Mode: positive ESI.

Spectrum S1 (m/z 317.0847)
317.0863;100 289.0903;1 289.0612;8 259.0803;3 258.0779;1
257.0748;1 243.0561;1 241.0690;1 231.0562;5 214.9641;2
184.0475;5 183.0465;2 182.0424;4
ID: Tentative composition C11H18NaO9+. This ion alone may not settle the call. Eluted at 0.4 min.

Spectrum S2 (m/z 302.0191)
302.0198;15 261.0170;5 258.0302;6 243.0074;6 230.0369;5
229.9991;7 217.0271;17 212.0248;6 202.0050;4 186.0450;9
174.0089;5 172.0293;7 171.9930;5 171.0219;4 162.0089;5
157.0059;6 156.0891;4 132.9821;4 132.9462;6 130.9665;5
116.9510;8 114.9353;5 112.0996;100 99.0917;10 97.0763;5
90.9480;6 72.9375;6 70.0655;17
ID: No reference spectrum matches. No formula scored well. Small ions: 99.0917 C5H11N2+, 97.0763 C5H9N2+, 70.0655 C4H8N+. Commonly read as 70.0655 (proline immonium), though other structures fit. Eluted at 0.5 min.

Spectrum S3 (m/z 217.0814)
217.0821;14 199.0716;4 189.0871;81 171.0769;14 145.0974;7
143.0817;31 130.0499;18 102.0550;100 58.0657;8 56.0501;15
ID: Peaks explained: 189.0871 C7H13N2O4+, 102.0550 C4H8NO2+. Ion C8H13N2O5+, likely [M+H]+ of C8H12N2O5; structure open. Likely class: Carboxylic acids and derivatives. Eluted at 0.5 min.
Possible structures (probability): 2-[4-(carboxymethyl)-3-oxopiperazin-1-yl]acetic acid, O=C(O)CN1CCN(CC(=O)O)C(=O)C1 as [M+H]+ 29%; Ethylenediaminetriacetic acid, O=C(O)CNCCN(CC(=O)O)CC(=O)O as [M+H-H2O]+ 18%; other 53%

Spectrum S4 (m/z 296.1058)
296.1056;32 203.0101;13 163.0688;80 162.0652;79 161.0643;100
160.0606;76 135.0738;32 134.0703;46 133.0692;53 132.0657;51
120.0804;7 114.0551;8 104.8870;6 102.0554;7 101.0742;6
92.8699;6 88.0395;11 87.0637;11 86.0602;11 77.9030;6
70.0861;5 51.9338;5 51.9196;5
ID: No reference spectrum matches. No formula scored well. Small ions: 132.0657 C5H10NO3+, 114.0551 C5H8NO2+, 102.0554 C4H8NO2+, 88.0395 C3H6NO2+, 86.0602 C4H8NO+. Eluted at 0.5 min.

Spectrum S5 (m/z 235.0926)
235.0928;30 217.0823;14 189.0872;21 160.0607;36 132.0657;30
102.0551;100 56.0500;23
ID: Fragments: 160.0607 C6H10NO4+, 102.0551 C4H8NO2+. Likely Ethylenediaminetriacetic acid, O=C(O)CNCCN(CC(=O)O)CC(=O)O (C8H14N2O6, [M+H]+). Likely class: Carboxylic acids and derivatives. Eluted at 0.6 min.
Possible structures for C8H14N2O6 [M+H]+ (probability): Ethylenediaminetriacetic acid, O=C(O)CNCCN(CC(=O)O)CC(=O)O 71%; other 29%

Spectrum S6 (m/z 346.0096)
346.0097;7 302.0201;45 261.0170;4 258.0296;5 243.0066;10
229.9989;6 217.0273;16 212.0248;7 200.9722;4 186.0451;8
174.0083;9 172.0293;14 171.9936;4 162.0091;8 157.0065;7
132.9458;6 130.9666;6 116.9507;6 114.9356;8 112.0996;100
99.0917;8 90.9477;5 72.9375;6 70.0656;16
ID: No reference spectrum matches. No formula scored well. Precursor loses CO2 to 302.0201. Small ions: 99.0917 C5H11N2+, 70.0656 C4H8N+. Commonly read as 70.0656 (proline immonium), though other structures fit. Eluted at 0.7 min.

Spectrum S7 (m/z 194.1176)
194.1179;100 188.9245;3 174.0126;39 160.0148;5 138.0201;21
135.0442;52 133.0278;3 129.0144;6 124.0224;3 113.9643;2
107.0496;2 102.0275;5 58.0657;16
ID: [M]+ of C11H16NO2; best candidate, uncertain: (4-carboxyphenyl)methyl-trimethylazanium, C[N+](C)(C)Cc1ccc(C(=O)O)cc1. A better scan would help confirm this. Eluted at 0.7 min.
Possible structures for C11H16NO2 [M]+ (probability): (4-carboxyphenyl)methyl-trimethylazanium, C[N+](C)(C)Cc1ccc(C(=O)O)cc1 53%; (3-carboxyphenyl)methyl-trimethylazanium, C[N+](C)(C)Cc1cccc(C(=O)O)c1 6%; other 41%

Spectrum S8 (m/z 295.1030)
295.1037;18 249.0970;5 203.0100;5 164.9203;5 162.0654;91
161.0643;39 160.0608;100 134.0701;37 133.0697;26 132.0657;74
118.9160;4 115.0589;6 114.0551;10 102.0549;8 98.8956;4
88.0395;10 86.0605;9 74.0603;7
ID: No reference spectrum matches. No formula scored well. Small ions: 160.0608 C6H10NO4+, 132.0657 C5H10NO3+, 114.0551 C5H8NO2+, 102.0549 C4H8NO2+, 88.0395 C3H6NO2+, 86.0605 C4H8NO+, 74.0603 C3H8NO+. Eluted at 0.8 min.

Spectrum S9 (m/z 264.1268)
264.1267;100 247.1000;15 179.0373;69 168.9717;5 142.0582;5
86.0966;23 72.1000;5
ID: Fragments: 247.1000 C14H16ClN2+, 179.0373 C9H8ClN2+, 86.0966 C5H12N+. Likely Didesethyl Chloroquine, CC(CCCN)Nc1ccnc2cc(Cl)ccc12 (C14H18ClN3, [M+H]+). Likely class: Quinolines and derivatives. Eluted at 1.1 min.
Possible structures for C14H18ClN3 [M+H]+ (probability): Didesethyl Chloroquine, CC(CCCN)Nc1ccnc2cc(Cl)ccc12 83%; other 17%

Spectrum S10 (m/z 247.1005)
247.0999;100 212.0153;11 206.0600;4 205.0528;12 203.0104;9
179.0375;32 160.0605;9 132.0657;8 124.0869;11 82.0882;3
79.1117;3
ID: Tentative composition C14H16ClN2+. A better scan would help confirm this. Eluted at 1.2 min.

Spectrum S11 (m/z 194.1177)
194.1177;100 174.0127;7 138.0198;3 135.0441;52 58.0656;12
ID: Ion C11H16NO2+, likely [M]+ of C11H16NO2; structure open. Eluted at 1.3 min.
Possible structures for C11H16NO2 [M]+ (probability): (4-carboxyphenyl)methyl-trimethylazanium, C[N+](C)(C)Cc1ccc(C(=O)O)cc1 48%; (3-carboxyphenyl)methyl-trimethylazanium, C[N+](C)(C)Cc1cccc(C(=O)O)c1 3%; other 49%

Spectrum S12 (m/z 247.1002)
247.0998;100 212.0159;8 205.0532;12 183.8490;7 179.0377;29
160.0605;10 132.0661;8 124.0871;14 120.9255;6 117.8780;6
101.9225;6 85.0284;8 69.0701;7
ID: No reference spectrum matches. No formula scored well. Precursor loses C3H6 to 205.0532, C5H8 to 179.0377. Small ions: 85.0284 C4H5O2+, 69.0701 C5H9+. Eluted at 1.6 min.

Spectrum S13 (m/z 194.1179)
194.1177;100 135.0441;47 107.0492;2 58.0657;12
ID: Main product ions: 135.0441 C8H7O2+, 58.0657 C3H8N+. [M]+ of C11H16NO2; best candidate, uncertain: (4-carboxyphenyl)methyl-trimethylazanium, C[N+](C)(C)Cc1ccc(C(=O)O)cc1. Eluted at 2.0 min.
Possible structures for C11H16NO2 [M]+ (probability): (4-carboxyphenyl)methyl-trimethylazanium, C[N+](C)(C)Cc1ccc(C(=O)O)cc1 58%; (3-carboxyphenyl)methyl-trimethylazanium, C[N+](C)(C)Cc1cccc(C(=O)O)c1 6%; other 36%

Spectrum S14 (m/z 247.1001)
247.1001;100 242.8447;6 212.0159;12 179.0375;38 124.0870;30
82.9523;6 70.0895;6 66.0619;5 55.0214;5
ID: Composition C14H16ClN2+; not identified further. A better scan would help confirm this. Eluted at 2.2 min.

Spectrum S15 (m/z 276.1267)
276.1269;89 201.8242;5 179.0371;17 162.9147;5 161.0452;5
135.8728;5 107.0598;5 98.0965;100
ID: Assigned ions: 179.0371 C9H8ClN2+, 98.0965 C6H12N+. Tentative composition C15H19ClN3+. Eluted at 2.2 min.

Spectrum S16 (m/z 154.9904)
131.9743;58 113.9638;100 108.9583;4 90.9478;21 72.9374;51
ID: Likely inorganic or metal-containing ion. Eluted at 2.3 min.

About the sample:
Species: Homo sapiens
MS platform: Q Exactive
Time: 14 days before diet
Clinical group: rheumatoid arthritis
Treatment: Rox diet
Material: blood plasma
Data set: Pilot Data - Human Rheumatoid arthritis
